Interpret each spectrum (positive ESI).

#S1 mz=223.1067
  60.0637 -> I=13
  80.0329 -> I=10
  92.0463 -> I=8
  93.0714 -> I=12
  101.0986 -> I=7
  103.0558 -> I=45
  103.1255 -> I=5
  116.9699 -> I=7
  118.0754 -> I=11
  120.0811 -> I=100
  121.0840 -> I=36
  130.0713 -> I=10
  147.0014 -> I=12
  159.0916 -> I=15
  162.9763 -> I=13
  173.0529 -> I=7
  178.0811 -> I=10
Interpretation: Likely formula C11H14N2O3 ([M+H]+, ion C11H15N2O3+). Much of the strong signal is not assigned to this ion. Eluted at 89 s.

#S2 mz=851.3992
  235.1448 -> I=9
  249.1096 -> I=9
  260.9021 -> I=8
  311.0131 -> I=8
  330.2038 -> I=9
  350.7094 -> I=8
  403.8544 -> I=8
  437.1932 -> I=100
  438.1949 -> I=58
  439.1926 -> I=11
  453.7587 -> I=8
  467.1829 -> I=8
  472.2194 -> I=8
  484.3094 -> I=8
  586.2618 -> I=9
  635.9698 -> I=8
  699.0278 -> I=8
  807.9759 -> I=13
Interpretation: Tentative composition C48H60NaO12+. This scan alone may not settle the call. Eluted at 352 s.
Fragment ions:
- 249.1096 C12H18NaO4+

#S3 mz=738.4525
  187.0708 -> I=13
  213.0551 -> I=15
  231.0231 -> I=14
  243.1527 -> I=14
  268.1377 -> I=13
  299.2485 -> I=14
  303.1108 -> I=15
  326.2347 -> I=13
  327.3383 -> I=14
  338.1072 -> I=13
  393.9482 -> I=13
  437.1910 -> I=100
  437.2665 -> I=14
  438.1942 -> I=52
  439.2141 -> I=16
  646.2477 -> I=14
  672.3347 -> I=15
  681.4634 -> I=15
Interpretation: Unknown. Eluted at 376 s.

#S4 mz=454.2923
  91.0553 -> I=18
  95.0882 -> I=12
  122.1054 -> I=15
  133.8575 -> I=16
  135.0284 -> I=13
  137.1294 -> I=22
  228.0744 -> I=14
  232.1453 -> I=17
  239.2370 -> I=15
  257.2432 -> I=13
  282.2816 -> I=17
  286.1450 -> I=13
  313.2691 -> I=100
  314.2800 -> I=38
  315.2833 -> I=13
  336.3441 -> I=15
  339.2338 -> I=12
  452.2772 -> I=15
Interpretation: Tentative composition C21H45NO7P+. Eluted at 394 s.

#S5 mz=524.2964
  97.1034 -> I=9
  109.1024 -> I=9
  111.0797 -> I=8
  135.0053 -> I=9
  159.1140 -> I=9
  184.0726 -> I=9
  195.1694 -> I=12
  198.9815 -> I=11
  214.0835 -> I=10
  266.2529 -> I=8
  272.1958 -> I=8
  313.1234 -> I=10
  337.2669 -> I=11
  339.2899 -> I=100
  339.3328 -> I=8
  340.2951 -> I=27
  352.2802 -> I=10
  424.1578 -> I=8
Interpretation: Tentative composition C24H47NO9P+. Class: Glycerophospholipids. Eluted at 398 s.
Fragment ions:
- 339.2899 C21H39O3+
- 214.0835 C6H17NO5P+
- 111.0797 C7H11O+

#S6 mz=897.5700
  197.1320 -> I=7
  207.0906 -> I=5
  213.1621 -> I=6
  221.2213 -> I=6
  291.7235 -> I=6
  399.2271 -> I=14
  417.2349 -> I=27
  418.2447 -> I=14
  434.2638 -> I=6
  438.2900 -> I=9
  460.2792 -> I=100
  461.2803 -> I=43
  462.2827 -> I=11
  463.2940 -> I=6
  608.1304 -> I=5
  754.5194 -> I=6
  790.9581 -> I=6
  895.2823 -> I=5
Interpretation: Tentatively the lipid LPE O-16:1 (C21H44NO6P, [2M+Na]+). This ion alone may not settle the call. Eluted at 410 s.

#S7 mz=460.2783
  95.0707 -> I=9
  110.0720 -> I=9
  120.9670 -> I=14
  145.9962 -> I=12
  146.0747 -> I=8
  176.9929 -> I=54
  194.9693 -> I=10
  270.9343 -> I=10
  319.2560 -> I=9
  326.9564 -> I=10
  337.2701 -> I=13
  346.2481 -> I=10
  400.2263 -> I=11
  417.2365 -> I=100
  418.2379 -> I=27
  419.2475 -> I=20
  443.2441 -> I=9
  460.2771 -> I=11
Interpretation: Likely the lipid LPE O-16:1 (C21H44NO6P, [M+Na]+). Eluted at 411 s.
Fragment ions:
- 460.2771 C21H44NNaO6P+ (precursor)
- 417.2365 C19H39NaO6P+
- 337.2701 C19H38NaO3+
- 176.9929 C3H7NaO5P+

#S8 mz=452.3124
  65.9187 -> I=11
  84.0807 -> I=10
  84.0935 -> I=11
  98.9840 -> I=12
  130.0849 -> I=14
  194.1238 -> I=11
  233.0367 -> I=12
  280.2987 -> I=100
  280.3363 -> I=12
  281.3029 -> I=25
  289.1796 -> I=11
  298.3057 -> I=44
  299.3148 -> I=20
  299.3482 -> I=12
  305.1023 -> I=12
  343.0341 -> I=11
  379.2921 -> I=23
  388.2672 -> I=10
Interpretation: Tentative composition C22H47NO6P+. Eluted at 422 s.

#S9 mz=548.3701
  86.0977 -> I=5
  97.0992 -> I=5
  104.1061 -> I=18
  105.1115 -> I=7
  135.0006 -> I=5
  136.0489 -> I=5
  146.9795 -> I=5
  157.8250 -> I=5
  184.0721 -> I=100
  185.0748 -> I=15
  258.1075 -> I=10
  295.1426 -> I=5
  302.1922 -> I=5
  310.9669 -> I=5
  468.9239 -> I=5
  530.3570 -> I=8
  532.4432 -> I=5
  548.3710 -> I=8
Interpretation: Likely the lipid LPC 20:2 (C28H54NO7P, [M+H]+). Eluted at 423 s.
Fragment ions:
- 548.3710 C28H55NO7P+ (precursor)
- 530.3570 C28H53NO6P+
- 104.1061 C5H14NO+

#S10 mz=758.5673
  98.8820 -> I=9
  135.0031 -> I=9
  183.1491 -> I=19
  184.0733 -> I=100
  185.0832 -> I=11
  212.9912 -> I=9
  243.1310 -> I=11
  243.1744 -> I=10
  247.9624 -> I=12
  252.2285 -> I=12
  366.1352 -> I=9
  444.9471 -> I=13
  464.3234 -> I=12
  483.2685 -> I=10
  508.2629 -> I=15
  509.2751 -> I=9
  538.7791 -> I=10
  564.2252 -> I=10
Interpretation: Likely the lipid PC 34:2 (C42H80NO8P, [M+H]+). Eluted at 425 s.
Fragment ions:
- 243.1744 C17H23O+
- 185.0832 C12H11NO+•

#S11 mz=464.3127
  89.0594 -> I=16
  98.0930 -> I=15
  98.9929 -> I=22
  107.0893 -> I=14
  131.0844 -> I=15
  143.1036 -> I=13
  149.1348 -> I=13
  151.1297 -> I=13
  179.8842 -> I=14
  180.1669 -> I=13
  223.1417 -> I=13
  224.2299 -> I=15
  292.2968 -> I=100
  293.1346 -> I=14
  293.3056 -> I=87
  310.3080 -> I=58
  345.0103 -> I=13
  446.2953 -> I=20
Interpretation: The ion is C23H47NO6P+. Eluted at 430 s.

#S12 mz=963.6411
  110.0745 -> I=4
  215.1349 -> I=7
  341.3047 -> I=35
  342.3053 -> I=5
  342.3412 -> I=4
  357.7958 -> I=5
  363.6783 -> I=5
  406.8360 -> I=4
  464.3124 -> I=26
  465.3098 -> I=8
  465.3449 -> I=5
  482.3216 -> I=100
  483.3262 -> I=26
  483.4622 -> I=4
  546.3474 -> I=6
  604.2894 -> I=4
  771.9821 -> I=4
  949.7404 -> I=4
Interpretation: Tentative composition C46H97N2O14P2+. This scan alone may not settle the call. Eluted at 437 s.
Fragment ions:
- 482.3216 C23H49NO7P+
- 341.3047 C21H41O3+

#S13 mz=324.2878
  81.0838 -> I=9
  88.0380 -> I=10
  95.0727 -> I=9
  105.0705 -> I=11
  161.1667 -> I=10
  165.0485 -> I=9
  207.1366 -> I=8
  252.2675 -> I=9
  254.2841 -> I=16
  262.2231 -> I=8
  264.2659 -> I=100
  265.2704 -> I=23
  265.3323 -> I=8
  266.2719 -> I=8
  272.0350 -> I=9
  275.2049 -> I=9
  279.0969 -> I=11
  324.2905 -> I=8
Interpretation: Losses from the precursor: C2H4O2 to 264.2659. Low-mass fragments fit 105.0705 C8H9+. Eluted at 439 s.

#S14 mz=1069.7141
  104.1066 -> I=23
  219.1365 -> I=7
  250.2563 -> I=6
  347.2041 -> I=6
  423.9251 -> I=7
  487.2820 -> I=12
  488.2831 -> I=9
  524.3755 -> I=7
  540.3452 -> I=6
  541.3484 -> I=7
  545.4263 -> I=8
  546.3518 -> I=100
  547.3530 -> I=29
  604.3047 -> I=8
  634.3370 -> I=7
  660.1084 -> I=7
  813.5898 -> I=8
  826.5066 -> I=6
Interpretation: Tentative composition C52H108N2NaO14P2+. This ion alone may not settle the call. Much of the strong signal is not assigned to this ion. Eluted at 445 s.

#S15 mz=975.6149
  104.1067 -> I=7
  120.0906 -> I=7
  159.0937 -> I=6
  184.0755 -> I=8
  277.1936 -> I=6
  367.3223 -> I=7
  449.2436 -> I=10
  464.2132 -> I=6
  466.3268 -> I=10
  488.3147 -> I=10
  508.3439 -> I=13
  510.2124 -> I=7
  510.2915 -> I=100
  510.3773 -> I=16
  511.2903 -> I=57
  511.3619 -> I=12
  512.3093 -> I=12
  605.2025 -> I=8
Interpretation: Tentative composition C53H87N2O14+. Eluted at 453 s.
Fragment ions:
- 511.2903 C27H43O9+
- 510.3773 C29H52NO6+
- 510.2915 C23H44NO11+
- 510.2124 C28H32NO8+
- 508.3439 C32H46NO4+
- 488.3147 C32H42NO3+
- 464.2132 C20H34NO11+
- 449.2436 C27H33N2O4+
- 367.3223 C23H43O3+
- 277.1936 C21H25+
- 104.1067 C5H14NO+
Possible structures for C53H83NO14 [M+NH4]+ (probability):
- 001, RAD, COC1CC2CCC(C)C(O)(O2)C(=O)C(=O)N2CCCCC2C(=O)OC(C(C)CC2CCC(OCCO)C(OC)C2)CC(=O)C(C)C=C(C)C(O)C(OC)C(=O)C(C)CC(C)C=CC=CC=C1C (10%)
- COC1CC2CCC(C)C(=O)C(O)(O2)C(=O)N2CCCCC2C(=O)OC(C(C)CC2CCC(OCCO)C(OC)C2)CC(=O)C(C)C=C(C)C(O)C(OC)C(=O)C(C)CC(C)C=CC=CC=C1C (3%)
- something else (87%)

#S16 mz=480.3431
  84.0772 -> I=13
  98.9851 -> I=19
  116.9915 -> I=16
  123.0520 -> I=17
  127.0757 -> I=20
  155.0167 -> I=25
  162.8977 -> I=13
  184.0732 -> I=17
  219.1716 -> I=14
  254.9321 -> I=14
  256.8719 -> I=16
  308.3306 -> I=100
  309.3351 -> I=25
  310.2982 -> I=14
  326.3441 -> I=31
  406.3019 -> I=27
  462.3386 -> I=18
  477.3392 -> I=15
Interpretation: Tentative composition C24H51NO6P+. Eluted at 467 s.

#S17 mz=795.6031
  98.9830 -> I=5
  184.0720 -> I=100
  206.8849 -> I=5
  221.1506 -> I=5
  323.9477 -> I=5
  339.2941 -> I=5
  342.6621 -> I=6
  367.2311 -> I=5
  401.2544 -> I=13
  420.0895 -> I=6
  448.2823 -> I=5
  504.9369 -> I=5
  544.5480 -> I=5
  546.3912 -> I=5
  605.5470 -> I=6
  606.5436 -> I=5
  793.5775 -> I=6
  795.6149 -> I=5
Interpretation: Likely the lipid SM 40:5;O3 (C45H83N2O7P, [M+H]+). Eluted at 476 s.
Fragment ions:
- 606.5436 C38H72NO4+
- 546.3912 C29H57NO6P+
- 544.5480 C37H70NO+
- 448.2823 C22H43NO6P+
- 221.1506 C9H21N2O4+

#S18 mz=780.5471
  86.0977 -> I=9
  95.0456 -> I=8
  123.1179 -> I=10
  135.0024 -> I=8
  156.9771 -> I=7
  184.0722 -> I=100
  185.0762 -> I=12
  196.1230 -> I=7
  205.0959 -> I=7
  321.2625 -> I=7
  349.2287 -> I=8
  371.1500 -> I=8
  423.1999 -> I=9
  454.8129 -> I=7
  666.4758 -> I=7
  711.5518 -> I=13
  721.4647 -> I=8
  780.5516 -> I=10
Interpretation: Likely formula C44H78NO8P ([M+H]+, ion C44H79NO8P+). This scan alone may not settle the call. Eluted at 483 s.
Fragment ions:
- 780.5516 C44H79NO8P+ (precursor)
- 711.5518 C41H78NO6P+•
- 321.2625 C17H37O5+

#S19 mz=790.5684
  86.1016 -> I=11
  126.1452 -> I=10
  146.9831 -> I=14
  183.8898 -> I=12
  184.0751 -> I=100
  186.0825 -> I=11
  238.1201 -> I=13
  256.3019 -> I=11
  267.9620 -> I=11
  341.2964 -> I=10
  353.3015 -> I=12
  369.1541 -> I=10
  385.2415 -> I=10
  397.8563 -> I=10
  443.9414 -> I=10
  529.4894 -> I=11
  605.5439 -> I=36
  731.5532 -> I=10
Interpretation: Tentative composition C44H82NNaO7P+. This ion alone may not settle the call. Eluted at 486 s.
Fragment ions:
- 353.3015 C20H42NaO3+
- 146.9831 C4H4O4P+

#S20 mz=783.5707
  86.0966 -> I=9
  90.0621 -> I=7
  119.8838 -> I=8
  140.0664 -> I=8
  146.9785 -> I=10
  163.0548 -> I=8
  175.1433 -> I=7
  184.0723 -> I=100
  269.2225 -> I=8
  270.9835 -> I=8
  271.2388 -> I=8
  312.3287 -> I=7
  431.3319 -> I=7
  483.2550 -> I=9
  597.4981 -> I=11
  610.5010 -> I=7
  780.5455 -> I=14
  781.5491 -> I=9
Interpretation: Low-mass fragments fit 86.0966 C5H12N+. Eluted at 496 s.

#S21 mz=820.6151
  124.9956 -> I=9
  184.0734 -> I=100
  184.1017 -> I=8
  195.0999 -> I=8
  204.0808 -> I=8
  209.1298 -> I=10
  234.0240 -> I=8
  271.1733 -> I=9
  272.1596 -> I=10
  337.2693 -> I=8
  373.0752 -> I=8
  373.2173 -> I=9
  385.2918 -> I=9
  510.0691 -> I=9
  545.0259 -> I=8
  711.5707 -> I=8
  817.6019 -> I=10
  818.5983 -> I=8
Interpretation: Tentatively the lipid PC O-40:6 (C48H86NO7P, [M+H]+). This scan alone may not settle the call. Eluted at 496 s.
Fragment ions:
- 711.5707 C42H80O6P+
- 373.2173 C26H29O2+
- 209.1298 C9H22O3P+
- 204.0808 C15H10N+

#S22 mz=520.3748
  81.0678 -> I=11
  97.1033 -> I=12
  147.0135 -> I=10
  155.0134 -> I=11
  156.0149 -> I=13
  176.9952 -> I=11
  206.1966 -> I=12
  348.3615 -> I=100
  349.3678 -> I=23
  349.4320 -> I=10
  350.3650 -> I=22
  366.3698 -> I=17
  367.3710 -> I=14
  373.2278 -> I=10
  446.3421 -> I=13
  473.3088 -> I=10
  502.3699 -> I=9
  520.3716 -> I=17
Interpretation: Tentatively the lipid LPE O-22:2 (C27H54NO6P, [M+H]+). Eluted at 500 s.

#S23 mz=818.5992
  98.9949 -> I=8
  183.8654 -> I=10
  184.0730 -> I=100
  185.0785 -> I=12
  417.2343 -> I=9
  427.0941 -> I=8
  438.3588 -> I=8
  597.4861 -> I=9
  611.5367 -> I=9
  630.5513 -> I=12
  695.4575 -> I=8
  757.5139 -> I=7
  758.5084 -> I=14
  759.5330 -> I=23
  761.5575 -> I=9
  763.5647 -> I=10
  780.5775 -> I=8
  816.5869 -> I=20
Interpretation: Tentative composition C48H85NO7P+. Class: Glycerophospholipids. This scan alone may not settle the call. Eluted at 523 s.
Fragment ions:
- 763.5647 C45H80O7P+
- 759.5330 C45H76O7P+
- 611.5367 C41H71O3+
- 438.3588 C26H48NO4+

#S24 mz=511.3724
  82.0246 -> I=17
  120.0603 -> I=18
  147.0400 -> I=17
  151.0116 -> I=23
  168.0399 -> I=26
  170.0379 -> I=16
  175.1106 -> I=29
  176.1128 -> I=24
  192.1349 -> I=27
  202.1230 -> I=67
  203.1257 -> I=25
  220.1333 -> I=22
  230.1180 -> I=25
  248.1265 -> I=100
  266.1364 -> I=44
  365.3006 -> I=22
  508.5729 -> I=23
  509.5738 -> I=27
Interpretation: Unknown. Eluted at 533 s.

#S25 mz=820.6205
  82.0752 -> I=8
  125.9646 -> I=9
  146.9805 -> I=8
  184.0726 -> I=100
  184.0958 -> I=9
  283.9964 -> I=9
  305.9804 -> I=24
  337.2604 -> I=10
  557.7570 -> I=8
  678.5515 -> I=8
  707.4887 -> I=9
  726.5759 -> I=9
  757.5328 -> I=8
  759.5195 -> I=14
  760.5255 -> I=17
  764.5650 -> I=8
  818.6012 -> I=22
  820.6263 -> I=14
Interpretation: Likely the lipid PC O-40:6 (C48H86NO7P, [M+H]+). Eluted at 566 s.
Fragment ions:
- 820.6263 C48H87NO7P+ (precursor)
- 726.5759 C42H81NO6P+
- 184.0958 C9H14NO3+

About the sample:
Organism or sample type: Homo sapiens
MS platform: maXis
This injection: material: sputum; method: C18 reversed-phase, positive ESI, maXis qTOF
Study: Cross Sectional CF Sputum Samples
Keywords: cystic fibrosis, sputum
